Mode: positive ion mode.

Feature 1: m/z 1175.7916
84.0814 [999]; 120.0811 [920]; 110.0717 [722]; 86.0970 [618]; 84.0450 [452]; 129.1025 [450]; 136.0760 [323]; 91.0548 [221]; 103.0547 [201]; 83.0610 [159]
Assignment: Low-mass fragments fit 136.0760 C8H10NO+, 129.1025 C6H13N2O+, 120.0811 C8H10N+, 110.0717 C5H8N3+, 103.0547 C8H7+, 91.0548 C7H7+, 86.0970 C5H12N+, 84.0814 C5H10N+, 84.0450 C4H6NO+, 83.0610 C4H7N2+. Often a marker: 136.0760 (tyrosine immonium), 120.0811 (phenylalanine immonium), 110.0717 (histidine immonium); isomers are possible. Observed at 149 s.

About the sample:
Mass spectrometer: Q Exactive Plus
Study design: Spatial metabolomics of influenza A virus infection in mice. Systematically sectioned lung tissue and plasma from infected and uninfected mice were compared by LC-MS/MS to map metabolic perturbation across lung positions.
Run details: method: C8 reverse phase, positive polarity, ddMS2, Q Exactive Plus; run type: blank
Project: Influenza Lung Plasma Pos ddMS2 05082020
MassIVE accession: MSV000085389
